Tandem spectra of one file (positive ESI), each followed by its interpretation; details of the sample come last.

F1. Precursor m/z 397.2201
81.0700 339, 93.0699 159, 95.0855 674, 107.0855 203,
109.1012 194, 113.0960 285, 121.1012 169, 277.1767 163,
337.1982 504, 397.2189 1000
Neutral losses: C2H4O2 to 337.1982. Low-mass fragments fit 107.0855 C8H11+, 95.0855 C7H11+, 81.0700 C6H9+. Elutes at 305 s.

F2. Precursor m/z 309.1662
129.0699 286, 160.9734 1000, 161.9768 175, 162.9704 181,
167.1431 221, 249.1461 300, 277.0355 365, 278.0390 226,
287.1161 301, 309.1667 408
Neutral losses: C2H4O2 to 249.1461. Best ion formula, uncertain: C15H26NaO5+. A better scan would help confirm this. Elutes at 305 s.

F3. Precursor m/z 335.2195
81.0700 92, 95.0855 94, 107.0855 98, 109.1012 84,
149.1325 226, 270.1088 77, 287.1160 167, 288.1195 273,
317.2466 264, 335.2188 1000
Low-mass fragments fit 149.1325 C11H17+, 107.0855 C8H11+, 95.0855 C7H11+. Elutes at 306 s.

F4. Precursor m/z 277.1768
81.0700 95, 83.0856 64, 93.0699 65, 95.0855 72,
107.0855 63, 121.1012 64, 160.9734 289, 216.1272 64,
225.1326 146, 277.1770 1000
Likely formula C15H26O3 ([M+Na]+, ion C15H26NaO3+). A better scan would help confirm this. Elutes at 306 s.
Ranked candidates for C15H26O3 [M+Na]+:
6-Acetoxydihydrotheaspirane, CC(=O)OC1(C)CCCC(C)(C)C12CCC(C)O2: 38%
not listed: 62%

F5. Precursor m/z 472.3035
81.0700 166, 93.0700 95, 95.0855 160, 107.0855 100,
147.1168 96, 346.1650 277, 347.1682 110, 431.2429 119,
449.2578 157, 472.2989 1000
Formula candidates: C28H42NO5+ (score 0.56, explains 79%). Under C28H42NO5+: peaks explained: 346.1650 C19H24NO5+, 107.0855 C8H11+, 95.0855 C7H11+, 81.0700 C6H9+. Elutes at 307 s.

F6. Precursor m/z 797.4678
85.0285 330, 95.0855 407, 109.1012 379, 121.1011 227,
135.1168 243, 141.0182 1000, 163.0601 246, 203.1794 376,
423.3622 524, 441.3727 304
Main product ions: 423.3622 C30H47O+, 141.0182 C6H5O4+. [M+H]+ of C42H68O14; a weak lead is Soyasaponin III, CC1(C)CC(O)C2(C)CCC3(C)C(=CCC4C5(C)CCC(OC6OC(C(=O)O)C(O)C(O)C6OC6OC(CO)C(O)C(O)C6O)C(C)(CO)C5CCC43C)C2C1 or something close to it. Elutes at 310 s.
Ranked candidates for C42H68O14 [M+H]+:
Soyasaponin III, CC1(C)CC(O)C2(C)CCC3(C)C(=CCC4C5(C)CCC(OC6OC(C(=O)O)C(O)C(O)C6OC6OC(CO)C(O)C(O)C6O)C(C)(CO)C5CCC43C)C2C1: 29%
not listed: 71%

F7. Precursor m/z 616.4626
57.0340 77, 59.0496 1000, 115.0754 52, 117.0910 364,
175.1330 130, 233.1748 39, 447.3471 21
Peaks explained: 175.1330 C9H19O3+, 117.0910 C6H13O2+, 59.0496 C3H7O+, 57.0340 C3H5O+. Likely PPG (10), CC(O)COC(C)COC(C)COC(C)COC(C)COC(C)COC(C)COC(C)COC(C)COC(C)CO (C30H62O11, [M+NH4]+). Class: Organooxygen compounds. Elutes at 311 s.
Ranked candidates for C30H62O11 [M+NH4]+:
PPG (10), CC(O)COC(C)COC(C)COC(C)COC(C)COC(C)COC(C)COC(C)COC(C)COC(C)CO: 81%
CC(O)COC(C)COC(C)COC(C)COC(C)COCC(C)OCC(C)OCC(C)OCC(C)OCC(C)O: 6%
not listed: 13%

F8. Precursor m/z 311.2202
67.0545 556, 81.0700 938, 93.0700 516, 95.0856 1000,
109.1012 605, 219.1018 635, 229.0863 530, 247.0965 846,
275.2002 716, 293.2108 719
Neutral losses: H2O to 293.2108, 2 H2O to 275.2002. Low-mass fragments fit 109.1012 C8H13+, 95.0856 C7H11+, 81.0700 C6H9+. Elutes at 312 s.

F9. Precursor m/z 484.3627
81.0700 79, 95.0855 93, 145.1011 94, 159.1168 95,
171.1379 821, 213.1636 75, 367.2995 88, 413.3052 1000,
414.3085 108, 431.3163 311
Peaks explained: 413.3052 C27H41O3+, 171.1379 C10H19O2+. Likely formula C27H46O6 ([M+NH4]+, ion C27H50NO6+). Class: Steroids and steroid derivatives. Elutes at 312 s.
Ranked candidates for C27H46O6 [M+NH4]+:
CC(CCC(O)C(C)C(=O)O)C1CCC2C3C(O)CC4CC(O)CCC4(C)C3CC(O)C12C: 12%
CC(CCCC(C)(O)C(=O)O)C1CCC2C3C(O)CC4CC(O)CCC4(C)C3CC(O)C12C: 6%
CC(CCC(O)C(C)C1C(O)CC2C3C(O)CC4CC(O)CCC4(C)C3CCC21C)C(=O)O: 3%
not listed: 79%

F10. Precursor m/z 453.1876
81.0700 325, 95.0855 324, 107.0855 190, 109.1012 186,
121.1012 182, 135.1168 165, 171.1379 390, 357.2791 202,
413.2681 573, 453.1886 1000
Likely formula C24H30O7 ([M+Na]+, ion C24H30NaO7+). Another ion of the same compound would help confirm this. Elutes at 314 s.

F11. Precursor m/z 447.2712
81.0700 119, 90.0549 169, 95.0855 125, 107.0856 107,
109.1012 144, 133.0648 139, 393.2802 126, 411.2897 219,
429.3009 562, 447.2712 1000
Likely formula C24H40O6 ([M+Na]+, ion C24H40NaO6+). Elutes at 315 s.

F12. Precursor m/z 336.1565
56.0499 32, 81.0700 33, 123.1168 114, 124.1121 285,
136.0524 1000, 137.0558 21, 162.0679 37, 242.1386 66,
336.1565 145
Best ion formula, uncertain: C15H27ClNO5+. Elutes at 316 s.
Ranked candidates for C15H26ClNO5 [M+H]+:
CC1(C)CC(OC(=O)CCC(=O)O)CC(C)(C)N1OCCCl (in silico): 15%
not listed: 85%

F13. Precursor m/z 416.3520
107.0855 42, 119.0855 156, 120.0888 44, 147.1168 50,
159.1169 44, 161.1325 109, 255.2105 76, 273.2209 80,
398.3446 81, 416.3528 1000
Fragment formulas: 161.1325 C12H17+, 119.0855 C9H11+. Likely Tomatidine, CC1CCC2(NC1)OC1CC3C4CCC5CC(O)CCC5(C)C4CCC3(C)C1C2C or a close isomer (C27H45NO2, [M+H]+). Elutes at 317 s.
Ranked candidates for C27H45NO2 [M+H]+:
Tomatidine, CC1CCC2(NC1)OC1CC3C4CCC5CC(O)CCC5(C)C4CCC3(C)C1C2C: 48%
CC1=C(CCC(C)CN)OC2CC3C4CCC5CC(O)CCC5(C)C4CCC3(C)C12: 6%
not listed: 46%

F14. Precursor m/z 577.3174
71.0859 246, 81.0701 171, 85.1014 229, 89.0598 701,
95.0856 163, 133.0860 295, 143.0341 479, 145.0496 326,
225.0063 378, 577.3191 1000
Low-mass fragments fit 89.0598 C4H9O2+, 85.1014 C6H13+, 71.0859 C5H11+. Often a marker: 89.0598 (polyethylene glycol unit); isomers are possible. Elutes at 318 s.

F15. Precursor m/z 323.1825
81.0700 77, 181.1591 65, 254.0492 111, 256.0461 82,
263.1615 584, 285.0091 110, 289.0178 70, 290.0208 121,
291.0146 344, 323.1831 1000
Neutral losses: C2H4O2 to 263.1615. Peaks explained: 263.1615 C14H24NaO3+, 181.1591 C12H21O+, 81.0700 C6H9+. Likely formula C16H28O5 ([M+Na]+, ion C16H28NaO5+). Elutes at 321 s.

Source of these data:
Organism or sample type: Homo sapiens
Acquired on: Q Exactive
Study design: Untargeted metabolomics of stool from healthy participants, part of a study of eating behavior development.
This injection: material: stool; extract: ethanol-water (9:1); clinical group: healthy; method: C18 RP-UHPLC, Q Exactive, positive mode
Title: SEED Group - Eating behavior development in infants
